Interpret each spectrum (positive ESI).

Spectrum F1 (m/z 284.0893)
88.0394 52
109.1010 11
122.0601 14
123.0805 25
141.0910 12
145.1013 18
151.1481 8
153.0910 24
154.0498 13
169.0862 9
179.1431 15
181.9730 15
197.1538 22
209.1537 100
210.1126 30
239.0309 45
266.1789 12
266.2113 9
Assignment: Precursor loses C2H7N to 239.0309. Small ions: 145.1013 C11H13+, 109.1010 C8H13+, 88.0394 C3H6NO2+. No confident formula. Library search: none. Retention time: 229 s.

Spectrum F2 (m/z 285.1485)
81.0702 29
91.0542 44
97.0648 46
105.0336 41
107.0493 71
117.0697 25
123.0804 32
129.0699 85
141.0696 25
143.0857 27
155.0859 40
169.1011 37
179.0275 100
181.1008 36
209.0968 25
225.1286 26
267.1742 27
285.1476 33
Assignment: Ion formula probably C18H21O3+. Retention time: 258 s.
Peak assignments: m/z 285.1476 C18H21O3+ (precursor); m/z 225.1286 C16H17O+ loss of C2H4O2; m/z 209.0968 C15H13O+ loss of C3H8O2; m/z 181.1008 C14H13+; m/z 169.1011 C13H13+; m/z 155.0859 C12H11+; m/z 143.0857 C11H11+; m/z 141.0696 C11H9+; m/z 129.0699 C10H9+; m/z 117.0697 C9H9+; m/z 107.0493 C7H7O+; m/z 105.0336 C7H5O+; m/z 97.0648 C6H9O+; m/z 91.0542 C7H7+; m/z 81.0702 C6H9+

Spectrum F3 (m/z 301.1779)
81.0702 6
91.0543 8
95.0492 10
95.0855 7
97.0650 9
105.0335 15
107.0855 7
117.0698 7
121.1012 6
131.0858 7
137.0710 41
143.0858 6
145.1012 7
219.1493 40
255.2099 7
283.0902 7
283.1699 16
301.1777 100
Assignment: Ion formula probably C19H25O3+. A better scan would help confirm this. Retention time: 259 s.
Peak assignments: m/z 301.1777 C19H25O3+ (precursor); m/z 283.1699 C19H23O2+ loss of H2O; m/z 145.1012 C11H13+; m/z 143.0858 C11H11+; m/z 131.0858 C10H11+; m/z 121.1012 C9H13+; m/z 117.0698 C9H9+; m/z 107.0855 C8H11+; m/z 105.0335 C7H5O+; m/z 97.0650 C6H9O+; m/z 95.0855 C7H11+; m/z 95.0492 C6H7O+; m/z 91.0543 C7H7+; m/z 81.0702 C6H9+

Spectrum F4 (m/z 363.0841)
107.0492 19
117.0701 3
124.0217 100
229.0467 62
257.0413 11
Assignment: Tentative formulas, best first: C17H19N2O3S2+ (score 0.26, explains 97%). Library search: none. Retention time: 233 s.

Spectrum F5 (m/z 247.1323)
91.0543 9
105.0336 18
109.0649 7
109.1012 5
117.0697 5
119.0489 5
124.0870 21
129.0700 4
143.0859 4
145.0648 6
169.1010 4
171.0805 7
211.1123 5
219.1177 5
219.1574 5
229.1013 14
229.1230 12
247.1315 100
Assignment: Composition C15H19O3+; not identified further. Retention time: 225 s.
Peak assignments: m/z 247.1315 C15H19O3+ (precursor); m/z 229.1230 C15H17O2+ loss of H2O; m/z 211.1123 C15H15O+ loss of 2 H2O; m/z 171.0805 C12H11O+ loss of C3H8O2; m/z 169.1010 C13H13+ loss of C2H6O3; m/z 145.0648 C10H9O+; m/z 143.0859 C11H11+; m/z 129.0700 C10H9+; m/z 119.0489 C8H7O+; m/z 117.0697 C9H9+; m/z 109.1012 C8H13+; m/z 109.0649 C7H9O+; m/z 105.0336 C7H5O+; m/z 91.0543 C7H7+
Candidates for C15H18O3 [M+H]+, with the chance of each: Leucodin, CC1=CC(=O)C2=C(C)CCC3C(C)C(=O)OC3C12: 0.12; none of these: 0.88

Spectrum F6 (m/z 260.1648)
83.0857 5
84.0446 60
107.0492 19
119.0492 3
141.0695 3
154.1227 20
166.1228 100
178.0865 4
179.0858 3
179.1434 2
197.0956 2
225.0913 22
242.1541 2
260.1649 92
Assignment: Ion C16H22NO2+, likely [M+H]+ of C16H21NO2; structure open. Retention time: 221 s.
Peak assignments: m/z 260.1649 C16H22NO2+ (precursor); m/z 166.1228 C10H16NO+ loss of C6H6O; m/z 154.1227 C9H16NO+; m/z 107.0492 C7H7O+; m/z 84.0446 C4H6NO+; m/z 83.0857 C6H11+

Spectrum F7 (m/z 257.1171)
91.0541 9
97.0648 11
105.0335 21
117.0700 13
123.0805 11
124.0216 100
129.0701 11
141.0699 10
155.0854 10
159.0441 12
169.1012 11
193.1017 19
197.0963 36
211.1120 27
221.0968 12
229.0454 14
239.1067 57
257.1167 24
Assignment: Ion C16H17O3+, likely [M+H]+ of C16H16O3; structure open. Retention time: 221 s.
Peak assignments: m/z 257.1167 C16H17O3+ (precursor); m/z 239.1067 C16H15O2+ loss of H2O; m/z 221.0968 C16H13O+ loss of 2 H2O; m/z 211.1120 C15H15O+ loss of CH2O2; m/z 197.0963 C14H13O+ loss of C2H4O2; m/z 193.1017 C15H13+ loss of CH2O2 + H2O; m/z 169.1012 C13H13+ loss of C3H4O3; m/z 159.0441 C10H7O2+ loss of C6H10O; m/z 155.0854 C12H11+; m/z 141.0699 C11H9+; m/z 129.0701 C10H9+; m/z 117.0700 C9H9+; m/z 105.0335 C7H5O+; m/z 97.0648 C6H9O+; m/z 91.0541 C7H7+

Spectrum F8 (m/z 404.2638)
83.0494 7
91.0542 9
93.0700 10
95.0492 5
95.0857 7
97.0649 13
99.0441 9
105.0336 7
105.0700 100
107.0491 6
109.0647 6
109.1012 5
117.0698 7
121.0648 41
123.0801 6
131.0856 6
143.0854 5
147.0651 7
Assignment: Ion C20H38NO7+, likely [M+NH4]+ of C20H34O7; structure open. Retention time: 259 s.
Peak assignments: m/z 147.0651 C6H11O4+; m/z 143.0854 C11H11+; m/z 131.0856 C10H11+; m/z 121.0648 C8H9O+; m/z 117.0698 C9H9+; m/z 109.1012 C8H13+; m/z 109.0647 C7H9O+; m/z 107.0491 C7H7O+; m/z 105.0700 C8H9+; m/z 105.0336 C7H5O+; m/z 99.0441 C5H7O2+; m/z 97.0649 C6H9O+; m/z 95.0857 C7H11+; m/z 95.0492 C6H7O+; m/z 93.0700 C7H9+; m/z 91.0542 C7H7+; m/z 83.0494 C5H7O+

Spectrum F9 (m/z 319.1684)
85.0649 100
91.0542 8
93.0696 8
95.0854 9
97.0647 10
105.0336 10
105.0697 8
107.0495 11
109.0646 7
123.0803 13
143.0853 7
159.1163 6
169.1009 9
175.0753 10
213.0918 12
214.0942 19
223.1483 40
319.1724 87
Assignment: Tentative formulas, best first: C22H23O2+ (score 0.59, explains 94%). If right, neutral C22H22O2, [M+H]+. Under C22H23O2+: assigned ions: 223.1483 C17H19+, 213.0918 C14H13O2+, 175.0753 C11H11O2+, 169.1009 C13H13+, 159.1163 C12H15+, 143.0853 C11H11+, 109.0646 C7H9O+, 107.0495 C7H7O+, 105.0697 C8H9+, 105.0336 C7H5O+, 97.0647 C6H9O+, 95.0854 C7H11+, 93.0696 C7H9+, 91.0542 C7H7+, 85.0649 C5H9O+. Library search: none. Retention time: 255 s.

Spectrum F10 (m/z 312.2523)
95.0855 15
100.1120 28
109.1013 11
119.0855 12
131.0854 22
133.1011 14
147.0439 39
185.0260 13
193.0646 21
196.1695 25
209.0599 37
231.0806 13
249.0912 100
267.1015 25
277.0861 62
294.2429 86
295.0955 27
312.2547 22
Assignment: Ion formula probably C18H34NO3+. This spectrum alone may not be enough to confirm it. Retention time: 257 s.

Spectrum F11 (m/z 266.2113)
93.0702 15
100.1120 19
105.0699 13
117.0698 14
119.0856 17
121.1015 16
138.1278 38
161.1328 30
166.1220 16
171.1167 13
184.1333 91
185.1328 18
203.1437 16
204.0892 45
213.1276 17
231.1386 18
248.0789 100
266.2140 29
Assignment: Composition C16H28NO2+; not identified further. Retention time: 246 s.
Peak assignments: m/z 266.2140 C16H28NO2+ (precursor); m/z 203.1437 C14H19O+ loss of C2H9NO; m/z 185.1328 C14H17+ loss of C2H11NO2; m/z 184.1333 C10H18NO2+ loss of C6H10; m/z 171.1167 C13H15+ loss of C3H13NO2; m/z 166.1220 C10H16NO+; m/z 161.1328 C12H17+; m/z 138.1278 C9H16N+; m/z 121.1015 C9H13+; m/z 119.0856 C9H11+; m/z 117.0698 C9H9+; m/z 105.0699 C8H9+; m/z 100.1120 C6H14N+; m/z 93.0702 C7H9+

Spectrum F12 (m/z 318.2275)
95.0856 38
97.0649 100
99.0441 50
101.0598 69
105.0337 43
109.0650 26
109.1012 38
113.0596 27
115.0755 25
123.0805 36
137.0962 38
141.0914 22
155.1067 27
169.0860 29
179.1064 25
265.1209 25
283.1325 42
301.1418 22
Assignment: Ion formula probably C16H32NO5+. This spectrum alone may not be enough to confirm it. Retention time: 241 s.
Peak assignments: m/z 169.0860 C9H13O3+; m/z 155.1067 C9H15O2+; m/z 141.0914 C8H13O2+; m/z 137.0962 C9H13O+; m/z 115.0755 C6H11O2+; m/z 113.0596 C6H9O2+; m/z 109.1012 C8H13+; m/z 109.0650 C7H9O+; m/z 105.0337 C7H5O+; m/z 101.0598 C5H9O2+; m/z 99.0441 C5H7O2+; m/z 97.0649 C6H9O+; m/z 95.0856 C7H11+

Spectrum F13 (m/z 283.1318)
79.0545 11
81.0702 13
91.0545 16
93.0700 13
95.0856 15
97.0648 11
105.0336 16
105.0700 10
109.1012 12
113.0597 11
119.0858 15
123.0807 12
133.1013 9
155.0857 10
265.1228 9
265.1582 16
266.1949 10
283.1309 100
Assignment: Ion formula probably C18H19O3+. Retention time: 242 s.
Peak assignments: m/z 283.1309 C18H19O3+ (precursor); m/z 265.1228 C18H17O2+ loss of H2O; m/z 155.0857 C12H11+; m/z 133.1013 C10H13+; m/z 119.0858 C9H11+; m/z 113.0597 C6H9O2+; m/z 109.1012 C8H13+; m/z 105.0700 C8H9+; m/z 105.0336 C7H5O+; m/z 97.0648 C6H9O+; m/z 95.0856 C7H11+; m/z 93.0700 C7H9+; m/z 91.0545 C7H7+; m/z 81.0702 C6H9+; m/z 79.0545 C6H7+

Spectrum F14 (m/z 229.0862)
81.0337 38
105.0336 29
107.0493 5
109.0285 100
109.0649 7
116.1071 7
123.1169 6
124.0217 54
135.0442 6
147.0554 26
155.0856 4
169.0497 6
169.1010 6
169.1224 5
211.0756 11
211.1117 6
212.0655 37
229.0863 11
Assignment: Ion C14H13O3+, likely [M+H]+ of C14H12O3; structure open. Retention time: 243 s.
Peak assignments: m/z 229.0863 C14H13O3+ (precursor); m/z 211.0756 C14H11O2+ loss of H2O; m/z 155.0856 C12H11+ loss of C2H2O3; m/z 135.0442 C8H7O2+ loss of C6H6O; m/z 109.0649 C7H9O+; m/z 109.0285 C6H5O2+; m/z 107.0493 C7H7O+; m/z 105.0336 C7H5O+; m/z 81.0337 C5H5O+

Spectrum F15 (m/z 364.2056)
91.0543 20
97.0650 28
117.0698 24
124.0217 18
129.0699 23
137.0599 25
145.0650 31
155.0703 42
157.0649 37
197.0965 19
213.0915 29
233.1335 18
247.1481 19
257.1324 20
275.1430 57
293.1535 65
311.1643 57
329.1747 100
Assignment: Small ions: 129.0699 C10H9+, 117.0698 C9H9+, 91.0543 C7H7+. Possible markers: 91.0543 (benzyl or tropylium). No confident formula. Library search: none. Retention time: 240 s.

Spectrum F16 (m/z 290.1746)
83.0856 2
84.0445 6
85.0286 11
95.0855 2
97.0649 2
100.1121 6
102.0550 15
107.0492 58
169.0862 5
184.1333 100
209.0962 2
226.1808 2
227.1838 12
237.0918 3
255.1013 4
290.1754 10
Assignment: Ion formula probably C17H24NO3+. Retention time: 224 s.
Peak assignments: m/z 290.1754 C17H24NO3+ (precursor); m/z 184.1333 C10H18NO2+; m/z 169.0862 C9H13O3+; m/z 107.0492 C7H7O+; m/z 102.0550 C4H8NO2+; m/z 100.1121 C6H14N+; m/z 85.0286 C4H5O2+; m/z 84.0445 C4H6NO+

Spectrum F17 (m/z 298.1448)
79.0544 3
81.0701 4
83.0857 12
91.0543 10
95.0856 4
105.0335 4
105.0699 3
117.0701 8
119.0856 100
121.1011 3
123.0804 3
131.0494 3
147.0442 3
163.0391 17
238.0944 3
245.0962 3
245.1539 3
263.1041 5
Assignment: Ion C18H20NO3+, likely [M+NH4]+ of C18H16O3; structure open. Retention time: 260 s.
Peak assignments: m/z 163.0391 C9H7O3+; m/z 119.0856 C9H11+; m/z 117.0701 C9H9+; m/z 91.0543 C7H7+; m/z 83.0857 C6H11+

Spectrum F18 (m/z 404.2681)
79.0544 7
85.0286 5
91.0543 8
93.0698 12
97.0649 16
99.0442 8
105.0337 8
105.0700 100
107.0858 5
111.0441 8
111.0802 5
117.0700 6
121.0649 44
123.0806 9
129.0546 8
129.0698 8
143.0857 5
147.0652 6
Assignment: Ion C20H38NO7+, likely [M+NH4]+ of C20H34O7; structure open. Retention time: 260 s.
Peak assignments: m/z 147.0652 C6H11O4+; m/z 143.0857 C11H11+; m/z 129.0698 C10H9+; m/z 129.0546 C6H9O3+; m/z 121.0649 C8H9O+; m/z 117.0700 C9H9+; m/z 111.0802 C7H11O+; m/z 111.0441 C6H7O2+; m/z 107.0858 C8H11+; m/z 105.0700 C8H9+; m/z 105.0337 C7H5O+; m/z 99.0442 C5H7O2+; m/z 97.0649 C6H9O+; m/z 93.0698 C7H9+; m/z 91.0543 C7H7+; m/z 85.0286 C4H5O2+; m/z 79.0544 C6H7+

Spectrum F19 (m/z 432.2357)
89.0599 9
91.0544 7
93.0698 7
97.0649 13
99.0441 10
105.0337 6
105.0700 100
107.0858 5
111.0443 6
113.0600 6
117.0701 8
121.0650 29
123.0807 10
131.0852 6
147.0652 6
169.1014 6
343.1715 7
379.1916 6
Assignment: Small ions: 169.1014 C13H13+, 131.0852 C10H11+, 117.0701 C9H9+, 107.0858 C8H11+, 105.0700 C8H9+, 93.0698 C7H9+, 91.0544 C7H7+, 89.0599 C4H9O2+. Tentative formulas, best first: C24H34NO6+ (score 0.17, explains 100%). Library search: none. Retention time: 242 s.

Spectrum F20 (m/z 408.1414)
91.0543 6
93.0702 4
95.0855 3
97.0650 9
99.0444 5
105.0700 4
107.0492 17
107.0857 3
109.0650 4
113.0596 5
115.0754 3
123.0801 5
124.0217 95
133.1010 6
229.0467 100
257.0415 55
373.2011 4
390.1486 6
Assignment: Small ions: 133.1010 C10H13+, 91.0543 C7H7+. Tentative formulas, best first: C21H21F3NO4+ (score 0.30, explains 93%); C19H26N3O3S2+ (score 0.10, explains 93%). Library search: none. Retention time: 232 s.

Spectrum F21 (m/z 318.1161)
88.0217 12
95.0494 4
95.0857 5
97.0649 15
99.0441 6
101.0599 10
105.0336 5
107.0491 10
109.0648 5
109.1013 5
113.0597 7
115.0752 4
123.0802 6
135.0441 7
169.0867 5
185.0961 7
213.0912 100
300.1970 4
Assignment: Tentative formulas, best first: C17H20NO3S+ (score 0.60, explains 97%). If right, neutral C17H19NO3S, [M+H]+. Under C17H20NO3S+: fragments: 213.0912 C14H13O2+, 185.0961 C13H13O+, 169.0867 C9H13O3+, 135.0441 C8H7O2+, 113.0597 C6H9O2+, 109.1013 C8H13+, 109.0648 C7H9O+, 107.0491 C7H7O+, 105.0336 C7H5O+, 101.0599 C5H9O2+, 99.0441 C5H7O2+, 97.0649 C6H9O+, 95.0857 C7H11+, 95.0494 C6H7O+, 88.0217 C3H6NS+. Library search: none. Retention time: 254 s.

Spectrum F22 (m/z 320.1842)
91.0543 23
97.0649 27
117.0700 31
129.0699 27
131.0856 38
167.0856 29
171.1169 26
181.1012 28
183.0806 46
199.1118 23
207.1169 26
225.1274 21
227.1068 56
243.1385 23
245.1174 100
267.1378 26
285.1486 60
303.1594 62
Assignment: Precursor loses NH3 to 303.1594, H2O + NH3 to 285.1486. Small ions: 171.1169 C13H15+, 131.0856 C10H11+, 129.0699 C10H9+, 117.0700 C9H9+, 91.0543 C7H7+. Possible markers: 91.0543 (benzyl or tropylium). Tentative formulas, best first: C18H26NO4+ (score 0.39, explains 90%). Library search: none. Retention time: 258 s.

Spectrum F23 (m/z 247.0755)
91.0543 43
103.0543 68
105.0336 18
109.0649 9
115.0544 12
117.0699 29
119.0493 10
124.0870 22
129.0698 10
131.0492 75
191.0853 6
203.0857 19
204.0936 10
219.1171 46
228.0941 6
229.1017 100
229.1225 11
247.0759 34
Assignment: Precursor loses CO2 to 203.0857. Small ions: 115.0544 C9H7+, 91.0543 C7H7+. Possible markers: 91.0543 (benzyl or tropylium). No confident formula. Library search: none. Retention time: 248 s.

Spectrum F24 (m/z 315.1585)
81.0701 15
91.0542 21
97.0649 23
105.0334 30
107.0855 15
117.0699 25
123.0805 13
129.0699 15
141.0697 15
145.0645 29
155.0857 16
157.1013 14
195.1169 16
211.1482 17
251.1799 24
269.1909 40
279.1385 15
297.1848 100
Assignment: Ion C19H23O4+, likely [M+H]+ of C19H22O4; structure open. Retention time: 237 s.
Peak assignments: m/z 279.1385 C19H19O2+ loss of 2 H2O; m/z 211.1482 C16H19+; m/z 195.1169 C15H15+; m/z 157.1013 C12H13+; m/z 155.0857 C12H11+; m/z 145.0645 C10H9O+; m/z 141.0697 C11H9+; m/z 129.0699 C10H9+; m/z 117.0699 C9H9+; m/z 107.0855 C8H11+; m/z 105.0334 C7H5O+; m/z 97.0649 C6H9O+; m/z 91.0542 C7H7+; m/z 81.0701 C6H9+

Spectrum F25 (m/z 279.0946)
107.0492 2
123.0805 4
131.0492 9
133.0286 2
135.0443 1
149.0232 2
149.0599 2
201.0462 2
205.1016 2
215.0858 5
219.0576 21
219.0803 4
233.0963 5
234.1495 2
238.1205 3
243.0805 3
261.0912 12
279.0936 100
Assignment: Ion formula probably C18H16OP+. A better scan would help confirm this. Retention time: 250 s.

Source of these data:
Organism or sample type: Marinobacter
Instrument: Q Exactive
Preparation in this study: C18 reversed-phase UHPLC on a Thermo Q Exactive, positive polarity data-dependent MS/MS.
Treatment: iron 3 mM
Project: Bacterial inhibitory zone exp 20190118
Tags: bacteria
MassIVE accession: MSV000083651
